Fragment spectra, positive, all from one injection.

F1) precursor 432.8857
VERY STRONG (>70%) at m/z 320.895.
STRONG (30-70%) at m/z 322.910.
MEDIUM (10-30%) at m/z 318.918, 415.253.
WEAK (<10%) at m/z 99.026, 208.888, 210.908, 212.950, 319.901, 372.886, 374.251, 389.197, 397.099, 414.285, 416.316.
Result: Reads as inorganic or metal-containing ion. This scan alone may not settle the call. It comes off at 79.6 min.

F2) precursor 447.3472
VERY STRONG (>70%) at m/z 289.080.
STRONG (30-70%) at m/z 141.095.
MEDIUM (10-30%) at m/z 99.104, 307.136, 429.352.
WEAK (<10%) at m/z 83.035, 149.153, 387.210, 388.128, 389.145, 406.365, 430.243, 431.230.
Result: Best ion formula, uncertain: C28H47O4+. This scan alone may not settle the call. Much of the strong signal is not assigned to this ion. It comes off at 78.9 min.

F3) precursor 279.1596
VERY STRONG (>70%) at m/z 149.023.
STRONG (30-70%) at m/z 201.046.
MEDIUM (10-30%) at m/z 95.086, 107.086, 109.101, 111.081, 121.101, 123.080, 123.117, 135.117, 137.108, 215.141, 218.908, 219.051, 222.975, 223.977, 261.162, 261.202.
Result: Ion C16H23O4+, likely [M+H]+ of C16H22O4; structure open. Class: Benzene and substituted derivatives. It comes off at 78.6 min.
Fragment ions: 149.023 = C8H5O3+; 135.117 = C10H15+; 123.117 = C9H15+; 123.080 = C8H11O+; 121.101 = C9H13+; 111.081 = C7H11O+; 109.101 = C8H13+; 107.086 = C8H11+; 95.086 = C7H11+
Chance of each structure for C16H22O4 [M+H]+: Dibutyl phthalate, CCCCOC(=O)c1ccccc1C(=O)OCCCC: 30%; Diisobutyl phthalate, CC(C)COC(=O)c1ccccc1C(=O)OCC(C)C: 7%; none of these: 63%

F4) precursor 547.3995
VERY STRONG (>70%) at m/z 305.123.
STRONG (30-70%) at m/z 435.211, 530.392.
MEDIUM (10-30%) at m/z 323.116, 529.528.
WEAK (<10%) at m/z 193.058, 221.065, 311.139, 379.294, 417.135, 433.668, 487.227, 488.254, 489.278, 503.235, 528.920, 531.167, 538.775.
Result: Ion formula C33H55O6+; adduct and structure open. This scan alone may not settle the call. Much of the strong signal is not assigned to this ion. It comes off at 79.3 min.

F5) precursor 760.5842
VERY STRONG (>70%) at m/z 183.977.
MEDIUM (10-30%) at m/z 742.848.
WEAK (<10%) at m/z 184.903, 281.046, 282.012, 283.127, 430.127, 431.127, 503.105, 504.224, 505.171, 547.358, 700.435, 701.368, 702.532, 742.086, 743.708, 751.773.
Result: Best ion formula, uncertain: C42H83NO8P+. Class: Glycerophospholipids. It comes off at 79.9 min.

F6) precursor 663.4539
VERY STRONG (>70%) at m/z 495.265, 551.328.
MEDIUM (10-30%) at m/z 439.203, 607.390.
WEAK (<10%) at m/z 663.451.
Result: Likely Tris(2,4-di-tert-butylphenyl)phosphate, CC(C)(C)c1ccc(OP(=O)(Oc2ccc(C(C)(C)C)cc2C(C)(C)C)Oc2ccc(C(C)(C)C)cc2C(C)(C)C)c(C(C)(C)C)c1 (C42H63O4P, [M+H]+). Class: Organic phosphoric acids and derivatives. It comes off at 79.6 min.
Fragment ions: 663.451 = C42H64O4P+ (precursor); 607.390 = C38H56O4P+ loss of C4H8; 551.328 = C34H48O4P+; 495.265 = C30H40O4P+; 439.203 = C26H32O4P+
Chance of each structure for C42H63O4P [M+H]+: Tris(2,4-di-tert-butylphenyl)phosphate, CC(C)(C)c1ccc(OP(=O)(Oc2ccc(C(C)(C)C)cc2C(C)(C)C)Oc2ccc(C(C)(C)C)cc2C(C)(C)C)c(C(C)(C)C)c1: 80%; tris(3,5-ditert-butylphenyl) phosphate, CC(C)(C)c1cc(OP(=O)(Oc2cc(C(C)(C)C)cc(C(C)(C)C)c2)Oc2cc(C(C)(C)C)cc(C(C)(C)C)c2)cc(C(C)(C)C)c1: 4%; none of these: 16%

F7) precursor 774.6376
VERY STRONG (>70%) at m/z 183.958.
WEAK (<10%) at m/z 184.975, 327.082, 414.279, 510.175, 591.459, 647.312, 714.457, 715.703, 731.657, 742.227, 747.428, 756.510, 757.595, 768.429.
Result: Best ion formula, uncertain: C44H89NO7P+. This scan alone may not settle the call. Much of the strong signal is not assigned to this ion. It comes off at 79.9 min.

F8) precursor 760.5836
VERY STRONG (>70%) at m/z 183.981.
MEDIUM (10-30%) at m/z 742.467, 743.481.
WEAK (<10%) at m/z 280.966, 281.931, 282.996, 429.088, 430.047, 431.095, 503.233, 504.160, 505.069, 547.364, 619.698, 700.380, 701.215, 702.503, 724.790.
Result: Best ion formula, uncertain: C42H83NO8P+. This scan alone may not settle the call. It comes off at 78.8 min.

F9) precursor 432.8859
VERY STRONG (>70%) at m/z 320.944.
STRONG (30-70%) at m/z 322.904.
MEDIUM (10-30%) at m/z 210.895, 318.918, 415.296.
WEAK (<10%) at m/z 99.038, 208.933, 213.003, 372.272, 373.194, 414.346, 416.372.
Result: Reads as inorganic or metal-containing ion. This scan alone may not settle the call. It comes off at 78.6 min.

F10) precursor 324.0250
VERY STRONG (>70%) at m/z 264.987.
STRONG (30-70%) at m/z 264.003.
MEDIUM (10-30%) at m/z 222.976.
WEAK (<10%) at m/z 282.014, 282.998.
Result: Reads as inorganic or metal-containing ion. This scan alone may not settle the call. It comes off at 79.2 min.

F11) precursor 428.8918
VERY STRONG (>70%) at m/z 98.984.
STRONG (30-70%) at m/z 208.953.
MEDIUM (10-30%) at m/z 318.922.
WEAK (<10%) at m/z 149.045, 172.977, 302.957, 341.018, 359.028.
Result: Likely Tris(1,3-dichloro-2-propyl) phosphate, O=P(OC(CCl)CCl)(OC(CCl)CCl)OC(CCl)CCl or a close isomer (C9H15Cl6O4P, [M+H]+). Class: Organic phosphoric acids and derivatives. It comes off at 79.2 min.
Fragment ions: 208.953 = C3H8Cl2O4P+
Chance of each structure for C9H15Cl6O4P [M+H]+: Tris(1,3-dichloro-2-propyl) phosphate, O=P(OC(CCl)CCl)(OC(CCl)CCl)OC(CCl)CCl: 40%; none of these: 60%

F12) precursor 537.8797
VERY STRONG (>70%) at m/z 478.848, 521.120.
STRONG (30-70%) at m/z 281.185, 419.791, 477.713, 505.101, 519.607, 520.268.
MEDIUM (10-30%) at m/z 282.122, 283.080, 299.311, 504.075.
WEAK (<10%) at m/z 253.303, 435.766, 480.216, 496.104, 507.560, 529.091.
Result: Reads as inorganic or metal-containing ion. This scan alone may not settle the call. It comes off at 79.1 min.

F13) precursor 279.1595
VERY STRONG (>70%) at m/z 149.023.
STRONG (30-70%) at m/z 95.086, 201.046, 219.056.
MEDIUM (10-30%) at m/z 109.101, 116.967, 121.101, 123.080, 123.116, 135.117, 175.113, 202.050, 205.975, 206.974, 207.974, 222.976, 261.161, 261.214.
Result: Ion C16H23O4+, likely [M+H]+ of C16H22O4; structure open. Class: Benzene and substituted derivatives. It comes off at 79.6 min.
Fragment ions: 149.023 = C8H5O3+; 135.117 = C10H15+; 123.116 = C9H15+; 123.080 = C8H11O+; 121.101 = C9H13+; 109.101 = C8H13+; 95.086 = C7H11+

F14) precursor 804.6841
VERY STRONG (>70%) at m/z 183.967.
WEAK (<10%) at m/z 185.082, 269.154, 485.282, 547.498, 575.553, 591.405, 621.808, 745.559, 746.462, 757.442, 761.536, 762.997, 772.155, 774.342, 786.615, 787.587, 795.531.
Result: Best ion formula, uncertain: C46H95NO7P+. This scan alone may not settle the call. Much of the strong signal is not assigned to this ion. It comes off at 79.5 min.

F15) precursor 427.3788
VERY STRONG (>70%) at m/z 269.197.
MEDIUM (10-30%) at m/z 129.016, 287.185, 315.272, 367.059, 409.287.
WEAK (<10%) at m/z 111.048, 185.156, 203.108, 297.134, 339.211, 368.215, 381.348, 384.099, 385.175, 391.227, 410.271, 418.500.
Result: Ion formula C26H51O4+; adduct and structure open. This scan alone may not settle the call. Much of the strong signal is not assigned to this ion. It comes off at 78.5 min.

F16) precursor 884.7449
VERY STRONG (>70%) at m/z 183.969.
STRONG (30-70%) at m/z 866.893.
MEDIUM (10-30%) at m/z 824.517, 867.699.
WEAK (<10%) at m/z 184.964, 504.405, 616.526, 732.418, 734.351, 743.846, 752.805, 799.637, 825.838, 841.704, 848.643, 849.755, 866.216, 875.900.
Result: Best ion formula, uncertain: C52H103NO7P+. This scan alone may not settle the call. Much of the strong signal is not assigned to this ion. It comes off at 79.4 min.

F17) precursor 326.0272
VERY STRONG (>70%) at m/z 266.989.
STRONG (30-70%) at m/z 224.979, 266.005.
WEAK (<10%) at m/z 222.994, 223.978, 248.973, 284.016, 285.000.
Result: Precursor loses C2H4O2 to 266.005. Formula candidates: C12H12N3O4S2+, score 0.25. It comes off at 79.7 min.

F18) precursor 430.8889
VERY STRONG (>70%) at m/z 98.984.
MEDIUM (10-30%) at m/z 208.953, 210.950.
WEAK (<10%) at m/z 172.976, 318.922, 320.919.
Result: Reads as inorganic or metal-containing ion. It comes off at 79.3 min.

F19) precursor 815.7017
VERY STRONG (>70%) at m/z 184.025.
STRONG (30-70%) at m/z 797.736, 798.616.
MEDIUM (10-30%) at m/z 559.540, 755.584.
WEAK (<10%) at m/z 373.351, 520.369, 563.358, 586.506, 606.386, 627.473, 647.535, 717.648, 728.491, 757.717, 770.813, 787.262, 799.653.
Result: Best ion formula, uncertain: C47H96N2O6P+. It comes off at 78.9 min.

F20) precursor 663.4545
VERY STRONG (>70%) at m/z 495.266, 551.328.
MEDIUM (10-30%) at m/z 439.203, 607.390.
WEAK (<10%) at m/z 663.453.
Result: Likely Tris(2,4-di-tert-butylphenyl)phosphate, CC(C)(C)c1ccc(OP(=O)(Oc2ccc(C(C)(C)C)cc2C(C)(C)C)Oc2ccc(C(C)(C)C)cc2C(C)(C)C)c(C(C)(C)C)c1 (C42H63O4P, [M+H]+). Class: Organic phosphoric acids and derivatives. It comes off at 78.5 min.
Fragment ions: 663.453 = C42H64O4P+ (precursor); 607.390 = C38H56O4P+ loss of C4H8; 551.328 = C34H48O4P+; 495.266 = C30H40O4P+; 439.203 = C26H32O4P+
Chance of each structure for C42H63O4P [M+H]+: Tris(2,4-di-tert-butylphenyl)phosphate, CC(C)(C)c1ccc(OP(=O)(Oc2ccc(C(C)(C)C)cc2C(C)(C)C)Oc2ccc(C(C)(C)C)cc2C(C)(C)C)c(C(C)(C)C)c1: 80%; tris(3,5-ditert-butylphenyl) phosphate, CC(C)(C)c1cc(OP(=O)(Oc2cc(C(C)(C)C)cc(C(C)(C)C)c2)Oc2cc(C(C)(C)C)cc(C(C)(C)C)c2)cc(C(C)(C)C)c1: 4%; none of these: 16%

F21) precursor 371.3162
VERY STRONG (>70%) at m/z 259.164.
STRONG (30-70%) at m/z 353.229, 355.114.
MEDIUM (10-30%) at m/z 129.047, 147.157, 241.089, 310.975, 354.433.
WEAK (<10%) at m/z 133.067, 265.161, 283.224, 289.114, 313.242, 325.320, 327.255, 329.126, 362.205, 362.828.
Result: Ion formula C22H43O4+; adduct and structure open. This scan alone may not settle the call. Much of the strong signal is not assigned to this ion. It comes off at 78.9 min.

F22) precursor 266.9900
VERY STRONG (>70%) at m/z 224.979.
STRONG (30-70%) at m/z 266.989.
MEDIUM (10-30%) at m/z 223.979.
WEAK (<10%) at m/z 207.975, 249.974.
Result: Reads as inorganic or metal-containing ion. It comes off at 79.5 min.

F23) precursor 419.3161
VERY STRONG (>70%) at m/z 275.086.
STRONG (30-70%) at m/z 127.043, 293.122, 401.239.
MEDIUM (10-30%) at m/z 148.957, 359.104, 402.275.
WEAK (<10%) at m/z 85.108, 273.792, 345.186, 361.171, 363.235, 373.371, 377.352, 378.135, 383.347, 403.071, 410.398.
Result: Best ion formula, uncertain: C26H43O4+. This scan alone may not settle the call. Much of the strong signal is not assigned to this ion. It comes off at 78.9 min.

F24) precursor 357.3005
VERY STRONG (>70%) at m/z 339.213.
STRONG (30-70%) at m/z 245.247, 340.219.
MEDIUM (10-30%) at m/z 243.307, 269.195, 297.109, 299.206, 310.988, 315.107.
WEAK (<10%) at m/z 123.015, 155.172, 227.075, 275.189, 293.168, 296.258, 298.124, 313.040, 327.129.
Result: Best ion formula, uncertain: C21H41O4+. Much of the strong signal is not assigned to this ion. It comes off at 79.4 min.

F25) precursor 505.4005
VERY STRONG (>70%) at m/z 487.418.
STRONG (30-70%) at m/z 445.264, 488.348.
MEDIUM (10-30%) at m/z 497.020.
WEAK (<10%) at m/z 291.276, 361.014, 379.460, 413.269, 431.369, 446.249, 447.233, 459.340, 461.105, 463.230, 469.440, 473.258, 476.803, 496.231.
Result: Best ion formula, uncertain: C30H53N2O4+. This scan alone may not settle the call. Much of the strong signal is not assigned to this ion. It comes off at 79.0 min.

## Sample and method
Species: Homo sapiens
Mass spectrometer: LTQ Orbitrap Velos
Study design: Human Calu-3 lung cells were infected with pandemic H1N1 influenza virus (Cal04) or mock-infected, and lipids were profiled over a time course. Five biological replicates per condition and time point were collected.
Sample metadata: treatment: mock infection; extract: MPLEx chloroform/methanol, organic phase (lipids); time: 0 h; strain: Calu-3; material: cultured lung cells, lipid extract; method: lipidomics LC-MS/MS, positive mode, C18 column, LTQ Orbitrap Velos
Data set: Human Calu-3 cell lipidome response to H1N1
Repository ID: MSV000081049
